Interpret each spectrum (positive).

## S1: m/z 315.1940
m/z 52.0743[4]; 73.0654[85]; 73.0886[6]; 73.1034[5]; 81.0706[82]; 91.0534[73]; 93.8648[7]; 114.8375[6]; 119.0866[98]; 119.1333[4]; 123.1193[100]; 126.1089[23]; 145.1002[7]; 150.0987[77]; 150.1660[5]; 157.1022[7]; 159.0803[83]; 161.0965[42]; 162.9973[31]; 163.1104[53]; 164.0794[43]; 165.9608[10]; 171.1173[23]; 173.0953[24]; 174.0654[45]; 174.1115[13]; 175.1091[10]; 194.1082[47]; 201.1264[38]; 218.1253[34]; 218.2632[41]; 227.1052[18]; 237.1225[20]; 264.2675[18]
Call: Ion formula C20H27O3+; adduct and structure open. tR 5.3 min.

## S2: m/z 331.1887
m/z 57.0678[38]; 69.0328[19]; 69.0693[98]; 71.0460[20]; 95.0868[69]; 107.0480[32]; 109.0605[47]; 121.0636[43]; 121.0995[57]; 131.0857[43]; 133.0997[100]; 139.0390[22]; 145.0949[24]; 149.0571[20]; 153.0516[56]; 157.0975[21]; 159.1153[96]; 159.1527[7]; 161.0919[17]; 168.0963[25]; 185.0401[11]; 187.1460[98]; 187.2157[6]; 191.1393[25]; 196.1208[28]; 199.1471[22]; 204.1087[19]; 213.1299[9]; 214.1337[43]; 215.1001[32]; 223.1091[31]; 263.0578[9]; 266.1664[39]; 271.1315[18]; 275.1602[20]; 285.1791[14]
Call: Ion formula C20H27O4+; adduct and structure open. Much of the strong signal is not assigned to this ion. tR 5.4 min.

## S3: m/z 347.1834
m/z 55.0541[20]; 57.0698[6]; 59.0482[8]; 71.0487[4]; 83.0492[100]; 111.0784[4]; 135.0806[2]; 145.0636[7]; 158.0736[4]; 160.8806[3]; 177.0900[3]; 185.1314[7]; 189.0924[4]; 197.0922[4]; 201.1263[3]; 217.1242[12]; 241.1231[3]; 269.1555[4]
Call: C20H27O5+; most likely C20H26O5 as [M+H]+. No structure assigned. (p = 0.77). tR 5.3 min.
Assigned peaks: 55.0541: C4H7+ | 57.0698: C4H9+ | 59.0482: C3H7O+ | 83.0492: C5H7O+

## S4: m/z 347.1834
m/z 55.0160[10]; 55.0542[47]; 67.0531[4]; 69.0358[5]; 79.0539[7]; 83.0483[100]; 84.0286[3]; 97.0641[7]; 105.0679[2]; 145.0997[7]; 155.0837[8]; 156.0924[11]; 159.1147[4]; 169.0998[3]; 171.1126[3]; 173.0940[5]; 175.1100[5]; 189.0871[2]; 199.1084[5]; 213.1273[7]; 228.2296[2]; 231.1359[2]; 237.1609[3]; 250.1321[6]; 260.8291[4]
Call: C20H27O5+; most likely C20H26O5 as [M+H]+. No structure assigned. Likely class: Prenol lipids. (p = 0.78). tR 5.3 min.
Assigned peaks: 55.0542: C4H7+ | 79.0539: C6H7+ | 83.0483: C5H7O+ | 97.0641: C6H9O+ | 213.1273: C15H17O+ loss of C5H10O4

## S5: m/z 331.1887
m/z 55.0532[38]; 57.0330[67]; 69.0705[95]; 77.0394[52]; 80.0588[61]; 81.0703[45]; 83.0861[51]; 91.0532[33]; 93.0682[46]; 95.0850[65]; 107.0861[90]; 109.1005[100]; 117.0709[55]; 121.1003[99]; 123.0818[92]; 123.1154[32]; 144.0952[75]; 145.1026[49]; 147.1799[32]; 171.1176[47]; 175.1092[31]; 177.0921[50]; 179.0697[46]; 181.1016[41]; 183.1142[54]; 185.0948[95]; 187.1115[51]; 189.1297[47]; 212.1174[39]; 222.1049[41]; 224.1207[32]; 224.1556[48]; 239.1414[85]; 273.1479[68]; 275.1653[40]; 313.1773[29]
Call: C20H27O4+; most likely C20H26O4 as [M+H]+. No structure assigned. tR 5.4 min.

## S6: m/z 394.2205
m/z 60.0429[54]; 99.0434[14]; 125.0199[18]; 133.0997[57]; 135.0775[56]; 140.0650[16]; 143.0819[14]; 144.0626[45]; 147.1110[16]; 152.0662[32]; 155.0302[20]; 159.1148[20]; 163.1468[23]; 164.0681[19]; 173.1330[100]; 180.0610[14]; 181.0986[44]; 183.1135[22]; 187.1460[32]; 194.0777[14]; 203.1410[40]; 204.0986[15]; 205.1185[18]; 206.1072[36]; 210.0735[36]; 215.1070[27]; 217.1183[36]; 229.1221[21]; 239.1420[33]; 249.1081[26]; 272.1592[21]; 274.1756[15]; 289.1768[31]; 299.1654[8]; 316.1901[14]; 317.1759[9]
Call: Best ion formula, uncertain: C21H32NO6+. A better scan would help confirm this. Much of the strong signal is not assigned to this ion. tR 5.4 min.

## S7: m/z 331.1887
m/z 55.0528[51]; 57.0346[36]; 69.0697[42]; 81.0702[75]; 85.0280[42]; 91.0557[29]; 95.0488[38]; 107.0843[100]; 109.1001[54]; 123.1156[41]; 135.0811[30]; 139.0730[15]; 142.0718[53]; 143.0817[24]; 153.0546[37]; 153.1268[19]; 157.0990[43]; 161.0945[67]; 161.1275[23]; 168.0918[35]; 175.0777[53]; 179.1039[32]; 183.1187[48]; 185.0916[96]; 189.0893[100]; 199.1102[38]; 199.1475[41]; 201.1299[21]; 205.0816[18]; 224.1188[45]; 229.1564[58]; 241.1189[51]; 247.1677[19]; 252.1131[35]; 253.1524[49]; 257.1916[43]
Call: C20H27O4+; most likely C20H26O4 as [M+H]+. No structure assigned. tR 5.4 min.

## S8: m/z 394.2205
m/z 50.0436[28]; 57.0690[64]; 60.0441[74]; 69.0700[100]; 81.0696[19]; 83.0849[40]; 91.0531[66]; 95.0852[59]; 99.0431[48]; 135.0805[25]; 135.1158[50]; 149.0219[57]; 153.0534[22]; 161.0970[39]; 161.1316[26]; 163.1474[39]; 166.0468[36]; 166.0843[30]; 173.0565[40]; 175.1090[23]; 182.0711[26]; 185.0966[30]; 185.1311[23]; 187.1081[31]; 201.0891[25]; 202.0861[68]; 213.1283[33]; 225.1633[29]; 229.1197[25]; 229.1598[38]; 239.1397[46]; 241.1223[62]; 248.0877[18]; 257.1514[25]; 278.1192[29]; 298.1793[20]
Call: Best ion formula, uncertain: C21H32NO6+. A better scan would help confirm this. (p = 0.85). tR 5.4 min.
Assigned peaks: 57.0690: C4H9+ | 69.0700: C5H9+ | 81.0696: C6H9+ | 83.0849: C6H11+ | 95.0852: C7H11+ | 135.0805: C9H11O+ | 161.0970: C11H13O+ | 161.1316: C12H17+ | 163.1474: C12H19+ | 185.0966: C13H13O+ | 202.0861: C12H12NO2+ loss of C9H20O4 | 213.1283: C15H17O+ loss of C6H15NO5 | 225.1633: C17H21+ loss of C4H11NO6 | 229.1598: C16H21O+ loss of C5H11NO5 | 298.1793: C19H24NO2+ loss of C2H8O4

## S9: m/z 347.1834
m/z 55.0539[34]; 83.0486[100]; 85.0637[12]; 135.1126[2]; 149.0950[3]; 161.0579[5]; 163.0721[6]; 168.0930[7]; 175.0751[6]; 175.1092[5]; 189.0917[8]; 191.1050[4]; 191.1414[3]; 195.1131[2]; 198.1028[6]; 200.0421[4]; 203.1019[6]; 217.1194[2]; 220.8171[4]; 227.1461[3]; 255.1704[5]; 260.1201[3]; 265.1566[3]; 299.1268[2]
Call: C20H27O5+; most likely C20H26O5 as [M+H]+. No structure assigned. (p = 0.75). tR 5.3 min.
Assigned peaks: 55.0539: C4H7+ | 83.0486: C5H7O+ | 175.0751: C11H11O2+ loss of C9H16O3 | 189.0917: C12H13O2+ loss of C8H14O3

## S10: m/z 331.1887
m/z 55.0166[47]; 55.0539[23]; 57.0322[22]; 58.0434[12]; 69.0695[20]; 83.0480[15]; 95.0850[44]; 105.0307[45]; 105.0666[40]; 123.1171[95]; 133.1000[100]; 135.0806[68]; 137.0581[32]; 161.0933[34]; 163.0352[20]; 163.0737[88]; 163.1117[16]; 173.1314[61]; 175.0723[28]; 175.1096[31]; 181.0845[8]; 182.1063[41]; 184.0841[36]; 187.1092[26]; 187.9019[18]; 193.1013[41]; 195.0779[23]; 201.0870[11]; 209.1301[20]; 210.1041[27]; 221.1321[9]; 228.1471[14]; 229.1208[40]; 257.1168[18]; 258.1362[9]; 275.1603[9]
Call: C20H27O4+; most likely C20H26O4 as [M+H]+. No structure assigned. tR 5.4 min.

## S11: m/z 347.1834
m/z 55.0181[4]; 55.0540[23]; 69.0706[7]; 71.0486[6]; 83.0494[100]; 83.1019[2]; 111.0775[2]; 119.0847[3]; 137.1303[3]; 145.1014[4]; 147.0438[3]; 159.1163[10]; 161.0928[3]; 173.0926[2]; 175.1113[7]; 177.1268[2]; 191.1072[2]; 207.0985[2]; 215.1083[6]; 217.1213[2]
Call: C20H27O5+; most likely C20H26O5 as [M+H]+. No structure assigned. (p = 0.71). tR 5.4 min.
Assigned peaks: 55.0540: C4H7+ | 69.0706: C5H9+ | 71.0486: C4H7O+ | 83.0494: C5H7O+ | 145.1014: C11H13+ | 159.1163: C12H15+ loss of C8H12O5 | 175.1113: C12H15O+ loss of C8H12O4

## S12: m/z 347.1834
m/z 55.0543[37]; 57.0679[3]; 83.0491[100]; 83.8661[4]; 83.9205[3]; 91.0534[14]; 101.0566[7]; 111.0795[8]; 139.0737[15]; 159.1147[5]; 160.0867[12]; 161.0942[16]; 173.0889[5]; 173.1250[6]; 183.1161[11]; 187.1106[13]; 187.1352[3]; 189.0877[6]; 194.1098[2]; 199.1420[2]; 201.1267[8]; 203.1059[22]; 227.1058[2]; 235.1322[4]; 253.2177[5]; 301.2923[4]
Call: C20H27O5+; most likely C20H26O5 as [M+H]+. No structure assigned. Likely class: Prenol lipids. (p = 0.76). tR 5.3 min.
Assigned peaks: 55.0543: C4H7+ | 83.0491: C5H7O+ | 91.0534: C7H7+ | 111.0795: C7H11O+ | 183.1161: C14H15+ loss of C6H12O5 | 201.1267: C14H17O+ loss of C6H10O4 | 203.1059: C13H15O2+ loss of C7H12O3

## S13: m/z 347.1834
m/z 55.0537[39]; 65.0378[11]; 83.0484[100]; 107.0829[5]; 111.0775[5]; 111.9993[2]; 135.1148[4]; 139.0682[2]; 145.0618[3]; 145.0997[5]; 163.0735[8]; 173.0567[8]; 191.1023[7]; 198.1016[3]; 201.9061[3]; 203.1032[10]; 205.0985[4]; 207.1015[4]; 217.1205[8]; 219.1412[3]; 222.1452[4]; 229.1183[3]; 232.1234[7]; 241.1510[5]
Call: C20H27O5+; most likely C20H26O5 as [M+H]+. No structure assigned. (p = 0.78). tR 5.4 min.
Assigned peaks: 55.0537: C4H7+ | 65.0378: C5H5+ | 83.0484: C5H7O+ | 207.1015: C12H15O3+ loss of C8H12O2

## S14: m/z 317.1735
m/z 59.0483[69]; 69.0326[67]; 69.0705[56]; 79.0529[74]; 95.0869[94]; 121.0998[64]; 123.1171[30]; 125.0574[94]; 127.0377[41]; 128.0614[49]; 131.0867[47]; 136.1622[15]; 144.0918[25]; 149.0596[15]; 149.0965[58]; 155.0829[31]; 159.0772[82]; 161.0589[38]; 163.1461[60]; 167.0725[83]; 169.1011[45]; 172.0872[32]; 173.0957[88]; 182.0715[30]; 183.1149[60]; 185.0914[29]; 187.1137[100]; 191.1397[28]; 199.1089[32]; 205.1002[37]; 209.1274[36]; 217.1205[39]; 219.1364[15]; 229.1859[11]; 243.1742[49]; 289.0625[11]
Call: Best ion formula, uncertain: C19H25O4+. tR 5.3 min.

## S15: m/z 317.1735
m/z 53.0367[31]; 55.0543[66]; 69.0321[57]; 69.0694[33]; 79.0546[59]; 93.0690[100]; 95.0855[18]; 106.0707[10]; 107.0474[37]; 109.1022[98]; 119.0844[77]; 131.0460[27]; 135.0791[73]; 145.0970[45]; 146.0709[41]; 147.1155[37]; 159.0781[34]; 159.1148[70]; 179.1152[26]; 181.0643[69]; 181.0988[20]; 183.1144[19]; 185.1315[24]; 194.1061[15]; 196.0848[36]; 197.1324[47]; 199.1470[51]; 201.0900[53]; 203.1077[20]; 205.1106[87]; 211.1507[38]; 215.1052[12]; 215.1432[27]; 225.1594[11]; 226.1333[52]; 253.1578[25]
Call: Best ion formula, uncertain: C19H25O4+. tR 5.3 min.

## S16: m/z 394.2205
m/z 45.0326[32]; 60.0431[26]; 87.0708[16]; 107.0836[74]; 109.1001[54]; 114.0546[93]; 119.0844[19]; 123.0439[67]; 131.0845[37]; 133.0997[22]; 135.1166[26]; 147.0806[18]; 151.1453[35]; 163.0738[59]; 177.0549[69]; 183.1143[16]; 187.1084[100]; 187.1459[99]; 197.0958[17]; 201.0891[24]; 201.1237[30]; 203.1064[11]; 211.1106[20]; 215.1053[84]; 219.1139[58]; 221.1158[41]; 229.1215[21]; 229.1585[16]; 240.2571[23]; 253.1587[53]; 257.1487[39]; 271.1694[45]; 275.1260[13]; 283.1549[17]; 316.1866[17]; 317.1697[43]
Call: Best ion formula, uncertain: C21H32NO6+. tR 5.4 min.

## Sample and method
Source: Sandwithia guyanensis
Mass spectrometer: 6520 Quadrupole Time-of-Flight LC/MS
Preparation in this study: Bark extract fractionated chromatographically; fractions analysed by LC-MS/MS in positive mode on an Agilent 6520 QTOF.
Material: bark
Fraction: F5
Data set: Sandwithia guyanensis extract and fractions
